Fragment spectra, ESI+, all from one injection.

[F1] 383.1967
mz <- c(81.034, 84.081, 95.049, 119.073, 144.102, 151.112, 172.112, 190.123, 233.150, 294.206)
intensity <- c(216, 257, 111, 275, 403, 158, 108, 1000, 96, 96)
C22H27N2O4+; most likely C22H26N2O4 as [M+H]+. No structure assigned. It comes off at 532 s.
Peak formulas, by exact mass: 233.150 = C10H21N2O4+; 190.123 = C12H16NO+; 172.112 = C12H14N+; 151.112 = C10H15O+; 144.102 = C7H14NO2+; 119.073 = C8H9N+•; 95.049 = C6H7O+; 84.081 = C5H10N+; 81.034 = C5H5O+

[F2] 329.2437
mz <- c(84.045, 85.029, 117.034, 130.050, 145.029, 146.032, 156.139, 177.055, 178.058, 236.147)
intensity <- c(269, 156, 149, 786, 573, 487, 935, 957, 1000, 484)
Small ions: 156.139 C9H18NO+, 130.050 C5H8NO3+, 85.029 C4H5O2+, 84.045 C4H6NO+. Commonly read as 84.045 (glutamate or glutamine fragment), though other structures fit. No formula scored well. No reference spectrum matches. It comes off at 517 s.

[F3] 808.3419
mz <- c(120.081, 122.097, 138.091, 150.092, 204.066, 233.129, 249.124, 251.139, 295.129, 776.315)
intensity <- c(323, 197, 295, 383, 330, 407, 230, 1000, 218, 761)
Tentative composition C40H50N5O13+. It comes off at 508 s.
Peak formulas, by exact mass: 776.315 = C39H46N5O12+ loss of CH4O; 295.129 = C14H19N2O5+; 251.139 = C13H19N2O3+; 249.124 = C13H17N2O3+; 233.129 = C13H17N2O2+; 204.066 = C11H10NO3+; 150.092 = C9H12NO+; 138.091 = C8H12NO+; 122.097 = C8H12N+; 120.081 = C8H10N+

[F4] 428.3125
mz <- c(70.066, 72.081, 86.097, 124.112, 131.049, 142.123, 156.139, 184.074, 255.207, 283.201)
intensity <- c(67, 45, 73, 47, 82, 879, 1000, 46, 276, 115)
Candidate ion formulas, none certain: C22H42N3O5+ (94% of fragment height). The first would be C22H41N3O5 as [M+H]+. If C22H42N3O5+: fragment formulas: 283.201 C15H27N2O3+, 255.207 C14H27N2O2+, 156.139 C9H18NO+, 142.123 C8H16NO+, 131.049 C9H7O+, 124.112 C8H14N+, 86.097 C5H12N+, 72.081 C4H10N+, 70.066 C4H8N+. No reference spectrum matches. It comes off at 532 s.

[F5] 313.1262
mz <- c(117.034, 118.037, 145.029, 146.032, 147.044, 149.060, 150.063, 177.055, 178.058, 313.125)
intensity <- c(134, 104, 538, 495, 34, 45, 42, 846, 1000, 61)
Tentative composition C18H18NO4+. What was isolated is the M+1 isotope of that ion. It comes off at 532 s.

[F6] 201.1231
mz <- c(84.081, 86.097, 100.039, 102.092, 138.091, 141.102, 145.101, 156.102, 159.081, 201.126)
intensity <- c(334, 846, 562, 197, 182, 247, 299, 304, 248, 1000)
Mass differences fit CH3NO to 156.102, C2H4O2 to 141.102. Small ions: 156.102 C8H14NO2+, 141.102 C7H13N2O+, 138.091 C8H12NO+, 102.092 C5H12NO+, 100.039 C4H6NO2+, 86.097 C5H12N+, 84.081 C5H10N+. Commonly read as 86.097 (leucine or isoleucine immonium), 84.081 (lysine or pipecolate immonium), though other structures fit. Candidate ion formulas, none certain: C9H17N2O3+ (68% of fragment height). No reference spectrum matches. It comes off at 509 s.

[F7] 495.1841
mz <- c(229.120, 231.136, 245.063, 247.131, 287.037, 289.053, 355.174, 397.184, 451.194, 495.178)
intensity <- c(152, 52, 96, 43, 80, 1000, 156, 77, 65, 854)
Candidate ion formulas, none certain: C22H32NaO11+ (91% of fragment height). The first would be C22H32O11 as [M+Na]+. If C22H32NaO11+: fragment formulas: 451.194 C21H32NaO9+, 397.184 C18H30NaO8+, 355.174 C16H28NaO7+, 289.053 C9H14NaO9+, 287.037 C9H12NaO9+, 247.131 C13H20NaO3+, 245.063 C8H14NaO7+, 231.136 C13H20NaO2+, 229.120 C13H18NaO2+. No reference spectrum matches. It comes off at 528 s.

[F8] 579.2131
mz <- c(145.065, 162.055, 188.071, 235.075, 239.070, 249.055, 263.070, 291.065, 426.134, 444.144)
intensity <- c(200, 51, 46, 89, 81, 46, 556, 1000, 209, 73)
Candidate ion formulas, none certain: C34H31N2O7+ (100% of fragment height). The first would be C34H30N2O7 as [M+H]+. If C34H31N2O7+: assigned ions: 444.144 C26H22NO6+, 426.134 C26H20NO5+, 291.065 C18H11O4+, 263.070 C17H11O3+, 249.055 C16H9O3+, 239.070 C15H11O3+, 235.075 C16H11O2+, 188.071 C11H10NO2+, 162.055 C9H8NO2+, 145.065 C10H9O+. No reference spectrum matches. It comes off at 538 s.

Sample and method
Source: Solanum lycopersicum
Mass spectrometer: Q Exactive
This injection: extract: methanol-water (1:1); method: Scherzo column, positive ESI, Q Exactive; material: Mesocarp
Study: Tomato Endophyte Positive Mode
Keywords: Tomato, Endophyte
